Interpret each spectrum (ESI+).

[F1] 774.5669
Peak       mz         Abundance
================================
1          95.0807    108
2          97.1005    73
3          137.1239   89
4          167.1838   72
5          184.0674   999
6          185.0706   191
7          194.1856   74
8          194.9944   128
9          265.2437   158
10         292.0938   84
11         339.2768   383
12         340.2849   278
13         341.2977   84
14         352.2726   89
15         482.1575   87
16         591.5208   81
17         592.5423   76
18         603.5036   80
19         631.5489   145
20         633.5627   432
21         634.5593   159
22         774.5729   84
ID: Small ions: 97.1005 C7H13+. Eluted at 419 s.

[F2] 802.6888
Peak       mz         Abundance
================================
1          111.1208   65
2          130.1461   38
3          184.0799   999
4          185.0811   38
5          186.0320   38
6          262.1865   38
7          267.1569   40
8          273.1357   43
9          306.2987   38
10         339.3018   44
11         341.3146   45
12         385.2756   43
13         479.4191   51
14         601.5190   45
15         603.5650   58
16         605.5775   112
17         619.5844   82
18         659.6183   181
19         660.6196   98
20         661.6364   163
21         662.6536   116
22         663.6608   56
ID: Ion formula probably C50H92NO6+. Eluted at 426 s.
Peaks:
184.0799 C5H14NO6+
267.1569 C15H23O4+
339.3018 C25H39+
601.5190 C39H69O4+
603.5650 C40H75O3+
659.6183 C40H83O6+
662.6536 C47H84N+
663.6608 C44H87O3+

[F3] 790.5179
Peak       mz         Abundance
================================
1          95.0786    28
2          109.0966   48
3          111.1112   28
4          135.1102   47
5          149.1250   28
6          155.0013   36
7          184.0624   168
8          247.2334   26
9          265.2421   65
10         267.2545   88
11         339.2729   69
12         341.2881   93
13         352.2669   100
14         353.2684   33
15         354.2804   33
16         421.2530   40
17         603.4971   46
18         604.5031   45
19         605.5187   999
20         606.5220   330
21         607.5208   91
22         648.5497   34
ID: C41H77NO11P+; most likely C41H76NO11P as [M+H]+. No structure assigned. Eluted at 631 s.
Peaks:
352.2669 C17H38NO6+
421.2530 C31H33O+
603.4971 C38H67O5+
604.5031 C34H71NO5P+

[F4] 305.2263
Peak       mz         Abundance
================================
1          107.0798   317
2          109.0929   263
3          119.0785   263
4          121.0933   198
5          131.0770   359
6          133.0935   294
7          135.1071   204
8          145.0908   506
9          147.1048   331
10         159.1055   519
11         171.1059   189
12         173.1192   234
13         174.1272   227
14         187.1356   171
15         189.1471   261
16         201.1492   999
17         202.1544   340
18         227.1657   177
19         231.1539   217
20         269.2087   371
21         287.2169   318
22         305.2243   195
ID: Mass differences fit H2O to 287.2169. Small ions: 107.0798 C3H11N2O2+. Eluted at 637 s.

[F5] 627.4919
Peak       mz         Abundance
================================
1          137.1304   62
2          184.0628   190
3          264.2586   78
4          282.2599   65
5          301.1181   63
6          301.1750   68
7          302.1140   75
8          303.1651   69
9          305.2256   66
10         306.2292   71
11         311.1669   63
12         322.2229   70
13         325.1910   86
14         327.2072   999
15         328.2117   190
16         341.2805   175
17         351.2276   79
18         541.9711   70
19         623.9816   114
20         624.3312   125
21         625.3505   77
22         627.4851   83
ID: Tentative formulas, best first: C35H67N2O7+, score 0.10. Eluted at 638 s.

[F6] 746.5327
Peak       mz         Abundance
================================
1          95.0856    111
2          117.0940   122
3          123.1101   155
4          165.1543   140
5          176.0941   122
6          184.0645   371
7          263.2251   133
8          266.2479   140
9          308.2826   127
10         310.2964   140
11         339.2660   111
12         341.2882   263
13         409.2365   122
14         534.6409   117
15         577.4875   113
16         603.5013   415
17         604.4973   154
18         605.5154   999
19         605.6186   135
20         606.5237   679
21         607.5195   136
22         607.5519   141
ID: Ion formula probably C40H77NO9P+. Eluted at 639 s.
Peaks:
95.0856 C7H11+
266.2479 C17H32NO+
603.5013 C38H67O5+
605.5154 C38H69O5+

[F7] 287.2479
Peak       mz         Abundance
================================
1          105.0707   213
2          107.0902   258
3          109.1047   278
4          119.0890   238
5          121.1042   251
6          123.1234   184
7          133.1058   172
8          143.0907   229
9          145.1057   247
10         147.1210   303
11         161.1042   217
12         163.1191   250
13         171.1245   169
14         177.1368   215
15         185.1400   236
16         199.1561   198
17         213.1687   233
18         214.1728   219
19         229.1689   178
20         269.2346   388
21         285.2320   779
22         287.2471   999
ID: Small ions: 105.0707 C8H9+. Eluted at 645 s.

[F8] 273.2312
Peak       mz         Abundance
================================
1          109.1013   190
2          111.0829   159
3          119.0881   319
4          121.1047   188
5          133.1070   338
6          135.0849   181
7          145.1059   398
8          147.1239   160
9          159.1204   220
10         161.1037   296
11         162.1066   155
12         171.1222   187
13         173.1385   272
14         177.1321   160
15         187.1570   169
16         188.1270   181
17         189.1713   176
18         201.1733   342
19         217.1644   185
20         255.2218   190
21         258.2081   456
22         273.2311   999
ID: Mass differences fit H2O to 255.2218. Small ions: 109.1013 C8H13+. Eluted at 647 s.

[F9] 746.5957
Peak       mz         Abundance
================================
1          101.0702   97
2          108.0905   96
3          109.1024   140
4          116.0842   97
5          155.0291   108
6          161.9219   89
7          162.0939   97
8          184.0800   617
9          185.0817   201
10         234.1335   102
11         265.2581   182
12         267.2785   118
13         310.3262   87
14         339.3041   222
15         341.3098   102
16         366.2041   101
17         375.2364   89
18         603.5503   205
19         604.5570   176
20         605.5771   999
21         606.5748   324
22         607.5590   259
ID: Mass differences fit C2H8NO4P to 605.5771. Small ions: 101.0702 C4H9N2O+. Eluted at 647 s.

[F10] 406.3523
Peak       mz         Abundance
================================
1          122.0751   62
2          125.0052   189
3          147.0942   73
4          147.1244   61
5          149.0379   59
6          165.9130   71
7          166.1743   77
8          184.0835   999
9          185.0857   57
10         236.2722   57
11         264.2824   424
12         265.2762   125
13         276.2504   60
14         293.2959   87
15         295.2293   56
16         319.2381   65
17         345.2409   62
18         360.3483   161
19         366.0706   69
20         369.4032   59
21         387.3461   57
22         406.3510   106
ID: Mass differences fit CH2O2 to 360.3483. Small ions: 147.1244 C5H15N4O+. Eluted at 652 s.

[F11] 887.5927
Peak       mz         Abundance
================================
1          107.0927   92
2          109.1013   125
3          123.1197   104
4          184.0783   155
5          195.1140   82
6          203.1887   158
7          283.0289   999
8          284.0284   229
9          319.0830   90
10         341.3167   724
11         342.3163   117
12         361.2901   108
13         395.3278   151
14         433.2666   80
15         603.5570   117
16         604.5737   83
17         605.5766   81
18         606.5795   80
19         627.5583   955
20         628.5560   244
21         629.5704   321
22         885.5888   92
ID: Small ions: 109.1013 C8H13+. Eluted at 666 s.

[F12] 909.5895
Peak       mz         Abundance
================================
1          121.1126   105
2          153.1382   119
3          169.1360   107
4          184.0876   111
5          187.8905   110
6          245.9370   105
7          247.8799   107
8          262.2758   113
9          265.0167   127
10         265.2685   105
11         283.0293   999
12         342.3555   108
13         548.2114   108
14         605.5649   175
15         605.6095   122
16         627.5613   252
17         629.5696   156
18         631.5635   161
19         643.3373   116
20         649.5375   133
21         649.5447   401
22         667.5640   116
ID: Small ions: 153.1382 C9H17N2+. Eluted at 669 s.

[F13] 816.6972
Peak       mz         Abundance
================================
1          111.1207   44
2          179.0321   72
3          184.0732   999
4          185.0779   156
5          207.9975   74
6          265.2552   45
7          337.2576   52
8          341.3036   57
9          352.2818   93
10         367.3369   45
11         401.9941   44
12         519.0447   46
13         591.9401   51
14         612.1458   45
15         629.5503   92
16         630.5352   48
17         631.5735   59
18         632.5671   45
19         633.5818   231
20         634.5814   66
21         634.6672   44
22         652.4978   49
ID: Tentatively the lipid SM 42:1;O2 (C47H95N2O6P, [M+H]+). The selected precursor is its M+1 isotope peak. Eluted at 856 s.

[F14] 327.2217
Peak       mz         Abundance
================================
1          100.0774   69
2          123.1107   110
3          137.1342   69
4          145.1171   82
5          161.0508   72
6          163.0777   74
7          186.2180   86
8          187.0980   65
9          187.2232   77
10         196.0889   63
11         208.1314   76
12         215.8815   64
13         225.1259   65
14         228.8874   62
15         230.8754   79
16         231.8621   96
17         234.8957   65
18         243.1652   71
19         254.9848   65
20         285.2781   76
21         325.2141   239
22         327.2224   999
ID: Unassigned. Eluted at 872 s.

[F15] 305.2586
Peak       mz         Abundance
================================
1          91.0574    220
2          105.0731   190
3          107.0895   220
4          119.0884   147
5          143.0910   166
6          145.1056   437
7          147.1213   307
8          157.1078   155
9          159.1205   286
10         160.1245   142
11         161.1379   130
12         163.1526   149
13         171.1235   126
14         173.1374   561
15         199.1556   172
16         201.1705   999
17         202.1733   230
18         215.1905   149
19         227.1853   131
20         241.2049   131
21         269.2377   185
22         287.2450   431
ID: Mass differences fit 2 H2O to 269.2377. Eluted at 876 s.

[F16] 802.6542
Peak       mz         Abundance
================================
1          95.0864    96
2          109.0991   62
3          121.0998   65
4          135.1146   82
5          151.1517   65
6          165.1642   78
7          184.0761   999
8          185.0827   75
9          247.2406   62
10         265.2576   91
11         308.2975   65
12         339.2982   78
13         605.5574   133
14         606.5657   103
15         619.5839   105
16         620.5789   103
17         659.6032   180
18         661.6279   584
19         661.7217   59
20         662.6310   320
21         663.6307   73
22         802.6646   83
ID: Small ions: 165.1642 C12H21+, 95.0864 C7H11+. Eluted at 885 s.

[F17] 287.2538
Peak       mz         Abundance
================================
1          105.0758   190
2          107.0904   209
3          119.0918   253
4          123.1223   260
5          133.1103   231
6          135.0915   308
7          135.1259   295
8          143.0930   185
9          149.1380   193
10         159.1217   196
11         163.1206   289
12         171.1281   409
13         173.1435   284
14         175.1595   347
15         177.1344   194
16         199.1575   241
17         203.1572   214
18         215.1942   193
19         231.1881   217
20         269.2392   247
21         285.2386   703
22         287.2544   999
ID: Small ions: 149.1380 C5H17N4O+. Eluted at 886 s.

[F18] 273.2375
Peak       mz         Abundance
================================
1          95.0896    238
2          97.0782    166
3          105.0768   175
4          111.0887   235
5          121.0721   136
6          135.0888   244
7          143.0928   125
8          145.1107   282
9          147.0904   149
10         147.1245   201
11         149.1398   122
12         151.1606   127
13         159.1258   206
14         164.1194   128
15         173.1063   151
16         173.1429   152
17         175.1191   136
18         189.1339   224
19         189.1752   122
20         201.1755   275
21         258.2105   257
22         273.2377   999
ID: Small ions: 149.1398 C5H17N4O+. Eluted at 886 s.

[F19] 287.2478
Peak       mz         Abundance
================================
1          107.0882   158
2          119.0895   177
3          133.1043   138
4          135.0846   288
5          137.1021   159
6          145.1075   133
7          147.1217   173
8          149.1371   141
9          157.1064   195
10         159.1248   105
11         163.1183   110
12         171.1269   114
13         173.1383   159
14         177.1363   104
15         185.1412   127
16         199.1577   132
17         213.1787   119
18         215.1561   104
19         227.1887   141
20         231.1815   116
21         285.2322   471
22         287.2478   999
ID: Not annotated. Eluted at 887 s.

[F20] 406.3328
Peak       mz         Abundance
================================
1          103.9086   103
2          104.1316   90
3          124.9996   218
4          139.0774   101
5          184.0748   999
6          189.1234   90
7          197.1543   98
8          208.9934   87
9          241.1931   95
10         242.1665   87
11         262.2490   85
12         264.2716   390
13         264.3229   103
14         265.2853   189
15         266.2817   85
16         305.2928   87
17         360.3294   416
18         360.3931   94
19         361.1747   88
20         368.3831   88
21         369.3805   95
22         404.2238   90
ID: Mass differences fit CH2O2 to 360.3294. Eluted at 891 s.

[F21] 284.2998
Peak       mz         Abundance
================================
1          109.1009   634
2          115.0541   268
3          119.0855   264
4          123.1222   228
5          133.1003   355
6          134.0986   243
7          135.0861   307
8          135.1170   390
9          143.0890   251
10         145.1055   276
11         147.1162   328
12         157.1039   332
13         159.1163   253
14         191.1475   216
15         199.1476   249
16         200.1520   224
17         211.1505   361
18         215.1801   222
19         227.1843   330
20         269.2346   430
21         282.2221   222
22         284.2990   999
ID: Unknown. Eluted at 893 s.

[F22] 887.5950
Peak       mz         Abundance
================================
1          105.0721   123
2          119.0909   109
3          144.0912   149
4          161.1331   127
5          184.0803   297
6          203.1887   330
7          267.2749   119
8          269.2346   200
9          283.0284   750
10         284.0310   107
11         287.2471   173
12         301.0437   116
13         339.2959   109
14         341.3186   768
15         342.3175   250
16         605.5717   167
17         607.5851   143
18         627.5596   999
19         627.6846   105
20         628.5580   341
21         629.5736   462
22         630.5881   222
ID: Small ions: 161.1331 C12H17+. Eluted at 898 s.

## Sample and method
Mass spectrometer: maXis
Run details: run type: blank; method: aqueous extract, maXis
Project: Human dataset
Accession: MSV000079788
